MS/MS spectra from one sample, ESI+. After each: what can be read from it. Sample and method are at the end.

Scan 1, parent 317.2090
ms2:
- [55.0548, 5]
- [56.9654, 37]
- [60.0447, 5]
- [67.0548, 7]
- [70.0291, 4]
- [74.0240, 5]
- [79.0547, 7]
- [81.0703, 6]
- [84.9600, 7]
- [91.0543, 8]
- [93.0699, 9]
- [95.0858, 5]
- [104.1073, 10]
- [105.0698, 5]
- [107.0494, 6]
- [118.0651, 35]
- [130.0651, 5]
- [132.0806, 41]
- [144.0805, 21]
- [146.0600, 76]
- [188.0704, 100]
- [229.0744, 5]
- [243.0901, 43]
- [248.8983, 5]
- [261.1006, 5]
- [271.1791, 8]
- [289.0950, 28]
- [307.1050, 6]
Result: Ion formula probably C20H29O3+. A better scan would help confirm this. Much of the strong signal is not assigned to this ion. Retention 4.3 min.

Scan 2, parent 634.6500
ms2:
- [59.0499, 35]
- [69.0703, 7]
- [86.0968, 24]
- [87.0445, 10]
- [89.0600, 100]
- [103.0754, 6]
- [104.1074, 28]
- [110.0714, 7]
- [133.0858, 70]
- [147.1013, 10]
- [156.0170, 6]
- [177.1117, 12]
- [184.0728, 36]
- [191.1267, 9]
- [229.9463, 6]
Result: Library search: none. Formula: undetermined. Fragments with one fitting formula: 104.1074 C5H14NO+, 89.0600 C4H9O2+, 87.0445 C4H7O2+, 86.0968 C5H12N+, 69.0703 C5H9+, 59.0499 C3H7O+. Possible markers: 104.1074 (choline), 89.0600 (polyethylene glycol unit). Retention 4.6 min.

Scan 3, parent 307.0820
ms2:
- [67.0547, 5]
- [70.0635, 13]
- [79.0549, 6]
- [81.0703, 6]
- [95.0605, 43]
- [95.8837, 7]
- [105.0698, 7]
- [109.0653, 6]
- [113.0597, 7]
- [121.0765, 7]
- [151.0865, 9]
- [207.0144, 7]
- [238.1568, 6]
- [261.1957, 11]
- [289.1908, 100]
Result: Ion formula probably C16H11N4O3+. A better scan would help confirm this. Retention 4.4 min.

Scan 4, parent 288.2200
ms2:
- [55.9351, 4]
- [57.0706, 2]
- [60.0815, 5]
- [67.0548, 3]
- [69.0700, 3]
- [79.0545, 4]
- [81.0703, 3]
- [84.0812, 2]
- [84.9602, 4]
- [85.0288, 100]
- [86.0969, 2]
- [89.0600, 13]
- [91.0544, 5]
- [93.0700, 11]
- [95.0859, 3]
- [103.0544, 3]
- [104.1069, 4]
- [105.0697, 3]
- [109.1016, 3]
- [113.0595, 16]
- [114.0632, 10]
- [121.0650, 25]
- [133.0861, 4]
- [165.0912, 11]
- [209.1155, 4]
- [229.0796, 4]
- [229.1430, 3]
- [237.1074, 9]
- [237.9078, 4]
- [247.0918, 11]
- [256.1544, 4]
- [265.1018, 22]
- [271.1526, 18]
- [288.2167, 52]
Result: Ion formula probably C15H30NO4+. Retention 4.3 min.

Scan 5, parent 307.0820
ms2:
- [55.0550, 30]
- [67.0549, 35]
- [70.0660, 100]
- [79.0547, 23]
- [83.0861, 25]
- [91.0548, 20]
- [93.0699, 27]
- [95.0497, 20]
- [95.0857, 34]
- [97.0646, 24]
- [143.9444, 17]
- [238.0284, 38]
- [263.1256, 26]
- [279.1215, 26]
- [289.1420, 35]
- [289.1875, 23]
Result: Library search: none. Formula: undetermined. Fragments with one fitting formula: 95.0857 C7H11+, 91.0548 C7H7+, 83.0861 C6H11+, 79.0547 C6H7+, 70.0660 C4H8N+, 67.0549 C5H7+, 55.0550 C4H7+. Possible markers: 91.0548 (benzyl or tropylium), 70.0660 (proline immonium). Retention 4.5 min.

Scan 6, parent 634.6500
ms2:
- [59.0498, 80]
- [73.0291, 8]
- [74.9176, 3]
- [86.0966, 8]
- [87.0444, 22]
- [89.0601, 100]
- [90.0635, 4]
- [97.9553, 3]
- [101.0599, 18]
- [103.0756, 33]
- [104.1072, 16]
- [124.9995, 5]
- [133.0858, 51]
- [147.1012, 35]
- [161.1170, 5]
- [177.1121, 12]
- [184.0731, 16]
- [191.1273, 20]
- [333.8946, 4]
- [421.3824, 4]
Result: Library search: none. Formula: undetermined. Fragments with one fitting formula: 104.1072 C5H14NO+, 89.0601 C4H9O2+, 87.0444 C4H7O2+, 86.0966 C5H12N+, 73.0291 C3H5O2+, 59.0498 C3H7O+. Possible markers: 104.1072 (choline), 89.0601 (polyethylene glycol unit). Retention 4.5 min.

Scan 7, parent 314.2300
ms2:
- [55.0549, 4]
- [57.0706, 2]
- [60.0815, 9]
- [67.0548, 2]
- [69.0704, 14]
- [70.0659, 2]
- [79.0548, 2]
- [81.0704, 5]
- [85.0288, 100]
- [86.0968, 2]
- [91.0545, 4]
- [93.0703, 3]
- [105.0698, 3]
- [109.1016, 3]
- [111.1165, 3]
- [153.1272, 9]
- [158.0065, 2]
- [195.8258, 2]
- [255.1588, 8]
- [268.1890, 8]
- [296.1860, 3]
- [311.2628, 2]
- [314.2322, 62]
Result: Ion formula probably C17H32NO4+. Retention 4.5 min.

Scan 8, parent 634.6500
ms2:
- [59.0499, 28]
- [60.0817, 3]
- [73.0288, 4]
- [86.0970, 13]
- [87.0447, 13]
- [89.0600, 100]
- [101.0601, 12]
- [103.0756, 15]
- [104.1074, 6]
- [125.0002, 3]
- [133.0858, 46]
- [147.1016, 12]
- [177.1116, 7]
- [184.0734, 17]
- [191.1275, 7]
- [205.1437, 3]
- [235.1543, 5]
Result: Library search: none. Formula: undetermined. Fragments with one fitting formula: 104.1074 C5H14NO+, 89.0600 C4H9O2+, 87.0447 C4H7O2+, 86.0970 C5H12N+, 59.0499 C3H7O+. Possible markers: 89.0600 (polyethylene glycol unit). Retention 4.5 min.

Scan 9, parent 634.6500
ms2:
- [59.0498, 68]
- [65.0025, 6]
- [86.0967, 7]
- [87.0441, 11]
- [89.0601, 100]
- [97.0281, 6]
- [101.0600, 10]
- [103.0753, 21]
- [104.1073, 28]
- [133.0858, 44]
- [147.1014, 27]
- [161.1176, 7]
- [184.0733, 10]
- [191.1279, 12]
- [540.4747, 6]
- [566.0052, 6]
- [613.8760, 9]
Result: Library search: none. Formula: undetermined. Fragments with one fitting formula: 104.1073 C5H14NO+, 89.0601 C4H9O2+, 87.0441 C4H7O2+, 86.0967 C5H12N+, 59.0498 C3H7O+. Possible markers: 104.1073 (choline), 89.0601 (polyethylene glycol unit). Retention 4.5 min.

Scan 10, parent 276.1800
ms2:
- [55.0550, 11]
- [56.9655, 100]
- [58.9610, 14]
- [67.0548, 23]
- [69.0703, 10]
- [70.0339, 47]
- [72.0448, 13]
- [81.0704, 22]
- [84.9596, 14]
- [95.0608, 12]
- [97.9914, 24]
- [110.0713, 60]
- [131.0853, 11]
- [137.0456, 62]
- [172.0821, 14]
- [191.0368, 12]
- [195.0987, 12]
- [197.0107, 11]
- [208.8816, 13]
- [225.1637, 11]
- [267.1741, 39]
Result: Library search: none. Formula: undetermined. Fragments with one fitting formula: 95.0608 C5H7N2+, 81.0704 C6H9+, 72.0448 C3H6NO+, 69.0703 C5H9+, 67.0548 C5H7+, 55.0550 C4H7+. Retention 4.5 min.

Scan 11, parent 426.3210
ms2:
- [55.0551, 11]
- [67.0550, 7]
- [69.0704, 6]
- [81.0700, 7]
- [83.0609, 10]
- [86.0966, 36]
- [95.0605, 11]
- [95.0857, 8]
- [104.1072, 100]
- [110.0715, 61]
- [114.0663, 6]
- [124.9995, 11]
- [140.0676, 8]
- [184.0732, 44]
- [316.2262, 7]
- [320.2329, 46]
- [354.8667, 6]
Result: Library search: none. Formula: undetermined. Fragments with one fitting formula: 104.1072 C5H14NO+, 95.0857 C7H11+, 95.0605 C5H7N2+, 86.0966 C5H12N+, 83.0609 C4H7N2+, 81.0700 C6H9+, 67.0550 C5H7+, 55.0551 C4H7+. Possible markers: 104.1072 (choline). Retention 4.3 min.

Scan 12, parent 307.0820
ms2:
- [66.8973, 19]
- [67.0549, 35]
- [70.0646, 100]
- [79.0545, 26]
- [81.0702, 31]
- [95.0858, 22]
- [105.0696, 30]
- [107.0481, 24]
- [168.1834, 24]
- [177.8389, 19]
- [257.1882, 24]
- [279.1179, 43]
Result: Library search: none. Formula: undetermined. Fragments with one fitting formula: 95.0858 C7H11+, 81.0702 C6H9+, 79.0545 C6H7+, 70.0646 C4H8N+, 67.0549 C5H7+. Possible markers: 70.0646 (proline immonium). Retention 4.5 min.

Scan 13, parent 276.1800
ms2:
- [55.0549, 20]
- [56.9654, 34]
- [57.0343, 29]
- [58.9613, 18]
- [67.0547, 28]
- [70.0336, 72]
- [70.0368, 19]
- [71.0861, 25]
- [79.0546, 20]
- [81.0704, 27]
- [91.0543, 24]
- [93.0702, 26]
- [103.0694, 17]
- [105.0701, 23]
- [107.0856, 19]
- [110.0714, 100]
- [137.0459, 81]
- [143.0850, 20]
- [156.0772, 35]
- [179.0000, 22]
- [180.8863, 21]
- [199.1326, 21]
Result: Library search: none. Formula: undetermined. Fragments with one fitting formula: 105.0701 C8H9+, 93.0702 C7H9+, 91.0543 C7H7+, 81.0704 C6H9+, 71.0861 C5H11+, 67.0547 C5H7+, 57.0343 C3H5O+, 55.0549 C4H7+. Possible markers: 91.0543 (benzyl or tropylium). Retention 4.5 min.

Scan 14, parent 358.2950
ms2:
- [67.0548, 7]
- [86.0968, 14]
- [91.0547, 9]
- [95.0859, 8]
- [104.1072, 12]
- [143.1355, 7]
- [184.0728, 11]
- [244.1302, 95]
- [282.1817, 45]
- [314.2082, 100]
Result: Ion formula probably C20H40NO4+. A better scan would help confirm this. Much of the strong signal is not assigned to this ion. Retention 4.4 min.

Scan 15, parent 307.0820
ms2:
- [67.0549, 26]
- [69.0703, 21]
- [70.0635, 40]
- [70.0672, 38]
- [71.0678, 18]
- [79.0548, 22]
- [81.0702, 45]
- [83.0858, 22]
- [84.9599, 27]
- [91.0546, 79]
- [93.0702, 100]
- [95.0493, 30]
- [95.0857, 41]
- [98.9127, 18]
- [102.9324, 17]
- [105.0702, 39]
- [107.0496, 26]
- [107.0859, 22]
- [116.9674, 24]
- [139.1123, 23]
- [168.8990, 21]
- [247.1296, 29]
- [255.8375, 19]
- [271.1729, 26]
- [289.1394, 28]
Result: Ion formula probably C16H11N4O3+. The call may need more than this one scan. Retention 4.6 min.

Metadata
Organism: Papio
MS platform: Q Exactive
Preparation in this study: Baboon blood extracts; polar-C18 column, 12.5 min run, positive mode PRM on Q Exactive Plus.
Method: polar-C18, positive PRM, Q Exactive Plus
Material: blood
Project: Massive UTEP BB Pos PRM 04192019
Accession: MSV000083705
